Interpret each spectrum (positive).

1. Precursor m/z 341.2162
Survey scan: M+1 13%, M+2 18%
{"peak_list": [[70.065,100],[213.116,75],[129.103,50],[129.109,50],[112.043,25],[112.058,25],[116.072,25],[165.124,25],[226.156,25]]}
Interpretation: [M+H]+ of C16H28N4O4; a weak lead is Lys-Pro-Pro, NCCCCC(N)C(=O)N1CCCC1C(=O)N1CCCC1C(=O)O or something close to it. Class: Polypeptides. This scan alone may not settle the call. Observed at 471 s.
Peak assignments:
  m/z 226.156 C11H20N3O2+
  m/z 165.124 C6H17N2O3+
  m/z 129.103 C6H13N2O+
  m/z 70.065 C4H8N+
Possible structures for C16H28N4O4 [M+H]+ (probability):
  0.52 Lys-Pro-Pro, NCCCCC(N)C(=O)N1CCCC1C(=O)N1CCCC1C(=O)O
  0.48 none of these

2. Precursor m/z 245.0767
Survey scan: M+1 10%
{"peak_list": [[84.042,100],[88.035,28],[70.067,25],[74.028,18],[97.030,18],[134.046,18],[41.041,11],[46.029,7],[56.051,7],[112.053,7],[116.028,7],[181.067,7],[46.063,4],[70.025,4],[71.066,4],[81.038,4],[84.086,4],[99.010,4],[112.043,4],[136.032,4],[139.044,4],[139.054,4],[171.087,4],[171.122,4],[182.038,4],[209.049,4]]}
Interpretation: The ion is C9H13N2O6+. This ion alone may not settle the call. Observed at 471 s.

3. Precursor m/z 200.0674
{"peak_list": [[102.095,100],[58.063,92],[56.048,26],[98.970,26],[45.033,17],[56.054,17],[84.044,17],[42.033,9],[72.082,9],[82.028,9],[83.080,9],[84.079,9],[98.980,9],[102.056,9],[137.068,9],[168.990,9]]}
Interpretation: Low-mass fragments fit 102.056 C4H8NO2+, 84.044 C4H6NO+, 45.033 C2H5O+, 42.033 C2H4N+. Observed at 472 s.

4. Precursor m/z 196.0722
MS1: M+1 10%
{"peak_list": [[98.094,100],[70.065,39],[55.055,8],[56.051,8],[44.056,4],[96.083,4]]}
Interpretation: Ion formula probably C6H15NO4P+. This scan alone may not settle the call. Observed at 473 s.

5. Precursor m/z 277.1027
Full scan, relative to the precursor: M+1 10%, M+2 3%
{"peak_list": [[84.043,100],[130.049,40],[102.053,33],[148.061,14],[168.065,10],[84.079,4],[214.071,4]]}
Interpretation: [M+H]+ of C10H16N2O7, probably .gamma.-Glutamyl-L-glutamic Acid, NC(CCC(=O)NC(CCC(=O)O)C(=O)O)C(=O)O. Class: Carboxylic acids and derivatives. Observed at 474 s.
Peak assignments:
  m/z 168.065 C8H10NO3+
  m/z 148.061 C5H10NO4+ from *NC(CCC(=O)O)C(=O)O
  m/z 130.049 C5H8NO3+ from *C(=O)CCC(N)C(=O)O
  m/z 84.079 C5H10N+
  m/z 84.043 C4H6NO+
Possible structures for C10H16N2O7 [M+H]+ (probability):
  0.82 .gamma.-Glutamyl-L-glutamic Acid, NC(CCC(=O)NC(CCC(=O)O)C(=O)O)C(=O)O
  0.05 Glu-glu, NC(CCC(=O)O)C(=O)NC(CCC(=O)O)C(=O)O
  0.13 none of these

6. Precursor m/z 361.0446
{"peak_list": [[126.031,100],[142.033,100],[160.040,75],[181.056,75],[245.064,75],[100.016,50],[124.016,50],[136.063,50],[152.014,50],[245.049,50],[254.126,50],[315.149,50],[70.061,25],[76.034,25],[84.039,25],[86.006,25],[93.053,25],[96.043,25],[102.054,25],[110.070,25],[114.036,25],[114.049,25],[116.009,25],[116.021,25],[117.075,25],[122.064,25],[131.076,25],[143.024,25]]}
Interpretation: Low-mass fragments fit 102.054 C4H8NO2+, 93.053 C3H9O3+. Candidate ion formulas, none certain: C11H13N4O8S+ (71% of fragment height). The spectrum may be mixed. Observed at 474 s.

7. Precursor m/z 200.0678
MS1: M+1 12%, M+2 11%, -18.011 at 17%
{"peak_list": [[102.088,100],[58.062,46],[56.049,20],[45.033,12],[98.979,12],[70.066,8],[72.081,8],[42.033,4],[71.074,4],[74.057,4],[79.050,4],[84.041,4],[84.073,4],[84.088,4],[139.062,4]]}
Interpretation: Ion formula probably C5H15NO5P+. The call may need more than this one scan. Observed at 475 s.

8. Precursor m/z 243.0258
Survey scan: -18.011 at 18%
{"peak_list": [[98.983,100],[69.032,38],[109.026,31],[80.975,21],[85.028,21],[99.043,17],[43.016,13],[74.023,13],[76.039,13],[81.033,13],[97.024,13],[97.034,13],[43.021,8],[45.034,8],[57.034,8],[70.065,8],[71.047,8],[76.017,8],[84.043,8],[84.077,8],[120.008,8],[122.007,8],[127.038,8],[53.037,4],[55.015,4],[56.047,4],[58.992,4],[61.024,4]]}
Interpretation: The ion is C6H12O8P+. This scan alone may not settle the call. Observed at 475 s.
Peak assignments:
  m/z 127.038 C6H7O3+
  m/z 99.043 C5H7O2+
  m/z 98.983 H4O4P+
  m/z 85.028 C4H5O2+
  m/z 81.033 C5H5O+
  m/z 80.975 H2O3P+
  m/z 69.032 C4H5O+
  m/z 57.034 C3H5O+
  m/z 53.037 C4H5+
  m/z 45.034 C2H5O+
Possible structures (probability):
  0.13 fructose 1-phosphate, O=C(COP(=O)(O)O)C(O)C(O)C(O)CO as [M+H-H2O]+
  0.08 O=C1COP(=O)(O)OCC(O)C(O)C1O as [M+H]+
  0.79 none of these

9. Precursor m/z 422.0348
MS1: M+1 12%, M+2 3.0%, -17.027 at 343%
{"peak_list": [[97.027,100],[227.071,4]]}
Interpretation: [M+NH4]+ of C9H14N2O12P2, probably Uridine 5'-diphosphate, O=c1ccn(C2OC(COP(=O)(O)OP(=O)(O)O)C(O)C2O)c(=O)[nH]1. Class: Pyrimidine nucleotides. Observed at 475 s.
Possible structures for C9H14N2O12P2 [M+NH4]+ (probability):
  0.88 Uridine 5'-diphosphate, O=c1ccn(C2OC(COP(=O)(O)OP(=O)(O)O)C(O)C2O)c(=O)[nH]1
  0.12 none of these

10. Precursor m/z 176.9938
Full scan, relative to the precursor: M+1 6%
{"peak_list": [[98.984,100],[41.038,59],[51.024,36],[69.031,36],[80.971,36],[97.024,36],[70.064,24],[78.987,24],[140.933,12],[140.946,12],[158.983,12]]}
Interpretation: Precursor loses H2O to 158.983. Low-mass fragments fit 41.038 C3H5+. Observed at 476 s.

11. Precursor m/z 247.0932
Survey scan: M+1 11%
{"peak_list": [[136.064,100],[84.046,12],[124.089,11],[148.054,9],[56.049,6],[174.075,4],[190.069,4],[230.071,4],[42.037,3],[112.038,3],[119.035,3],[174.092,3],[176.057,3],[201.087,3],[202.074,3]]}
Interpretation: The ion is C10H11N6O2+. This scan alone may not settle the call. Observed at 476 s.
Peak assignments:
  m/z 56.049 C3H6N+
Possible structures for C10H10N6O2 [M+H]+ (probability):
  0.08 Nc1ncnc2c1ncn2C1CCC(=O)NC1=O (in silico)
  0.04 O=C1CCC(C(=O)Nc2ncnc3nc[nH]c23)N1 (in silico)
  0.88 none of these

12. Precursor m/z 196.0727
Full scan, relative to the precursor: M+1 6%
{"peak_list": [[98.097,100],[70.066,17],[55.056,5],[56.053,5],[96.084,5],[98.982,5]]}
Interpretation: Ion C6H15NO4P+, likely [M+H]+ of C6H14NO4P; structure open. Observed at 477 s.
Peak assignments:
  m/z 98.097 C6H12N+ (H3PO4 lost)
  m/z 70.066 C4H8N+

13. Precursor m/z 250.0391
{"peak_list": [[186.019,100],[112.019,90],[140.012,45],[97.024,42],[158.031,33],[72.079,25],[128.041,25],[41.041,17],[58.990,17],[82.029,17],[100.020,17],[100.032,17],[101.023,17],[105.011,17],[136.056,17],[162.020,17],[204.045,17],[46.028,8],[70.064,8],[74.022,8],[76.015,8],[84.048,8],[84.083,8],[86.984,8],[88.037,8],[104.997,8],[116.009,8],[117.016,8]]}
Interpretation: Ion C8H12NO6S+, likely [M+H]+ of C8H11NO6S; structure open. This scan alone may not settle the call. Observed at 477 s.
Peak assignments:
  m/z 101.023 C4H5O3+
  m/z 100.020 C4H6NS+
  m/z 82.029 C4H4NO+
  m/z 46.028 CH4NO+

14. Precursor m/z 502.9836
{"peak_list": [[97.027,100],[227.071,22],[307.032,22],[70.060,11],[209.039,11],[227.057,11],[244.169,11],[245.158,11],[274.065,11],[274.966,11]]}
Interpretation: Candidate ion formulas, none certain: C15H21BrKN4O4S2+ (92% of fragment height). Observed at 477 s.

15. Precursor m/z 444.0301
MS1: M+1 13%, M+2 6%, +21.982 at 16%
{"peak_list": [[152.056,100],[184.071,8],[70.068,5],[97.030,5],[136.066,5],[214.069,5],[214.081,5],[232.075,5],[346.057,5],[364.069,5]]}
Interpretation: [M+H]+ of C10H15N5O11P2; best candidate, uncertain: Guanosine diphosphate, Nc1nc(=O)c2ncn(C3OC(COP(=O)(O)OP(=O)(O)O)C(O)C3O)c2[nH]1. Class: Purine nucleotides. This scan alone may not settle the call. Observed at 477 s.
Peak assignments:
  m/z 346.057 C10H13N5O7P+ (H3PO4 lost)
  m/z 214.081 C8H12N3O4+
  m/z 184.071 C7H10N3O3+
Possible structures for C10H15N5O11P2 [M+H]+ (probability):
  0.67 Guanosine diphosphate, Nc1nc(=O)c2ncn(C3OC(COP(=O)(O)OP(=O)(O)O)C(O)C3O)c2[nH]1
  0.33 none of these

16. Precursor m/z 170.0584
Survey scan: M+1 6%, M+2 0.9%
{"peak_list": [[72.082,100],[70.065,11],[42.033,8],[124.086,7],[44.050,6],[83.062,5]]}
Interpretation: [M+H]+ of C4H12NO4P, probably Demanyl phosphate, CN(C)CCOP(=O)(O)O. Class: Organic phosphoric acids and derivatives. Observed at 478 s.
Peak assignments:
  m/z 72.082 C4H10N+ from *CCN(C)C
  m/z 70.065 C4H8N+ (H5O4P lost)
  m/z 44.050 C2H6N+
  m/z 42.033 C2H4N+
Possible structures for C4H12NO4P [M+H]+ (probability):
  0.79 Demanyl phosphate, CN(C)CCOP(=O)(O)O
  0.21 none of these

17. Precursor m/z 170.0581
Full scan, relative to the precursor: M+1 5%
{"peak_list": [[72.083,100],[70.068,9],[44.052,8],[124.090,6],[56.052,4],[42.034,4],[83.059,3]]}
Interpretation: Ion formula probably C4H13NO4P+. The call may need more than this one scan. Some main peaks are unassigned, so the spectrum may be mixed. Observed at 479 s.

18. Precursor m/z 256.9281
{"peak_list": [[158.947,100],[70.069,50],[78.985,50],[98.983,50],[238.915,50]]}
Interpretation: Likely inorganic or metal-containing ion. The spectrum may be mixed. Observed at 480 s.

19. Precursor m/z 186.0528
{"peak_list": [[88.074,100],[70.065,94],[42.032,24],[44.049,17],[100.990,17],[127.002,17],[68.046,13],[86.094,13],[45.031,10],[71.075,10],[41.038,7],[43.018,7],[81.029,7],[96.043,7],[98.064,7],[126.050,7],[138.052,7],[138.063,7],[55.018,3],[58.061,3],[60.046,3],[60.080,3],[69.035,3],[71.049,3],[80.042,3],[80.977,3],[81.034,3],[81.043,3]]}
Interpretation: The ion is C4H13NO5P+. The spectrum may be mixed. Observed at 480 s.

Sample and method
Source: Homo sapiens
Acquired on: ABI Sciex 6600 TripleTOF
Study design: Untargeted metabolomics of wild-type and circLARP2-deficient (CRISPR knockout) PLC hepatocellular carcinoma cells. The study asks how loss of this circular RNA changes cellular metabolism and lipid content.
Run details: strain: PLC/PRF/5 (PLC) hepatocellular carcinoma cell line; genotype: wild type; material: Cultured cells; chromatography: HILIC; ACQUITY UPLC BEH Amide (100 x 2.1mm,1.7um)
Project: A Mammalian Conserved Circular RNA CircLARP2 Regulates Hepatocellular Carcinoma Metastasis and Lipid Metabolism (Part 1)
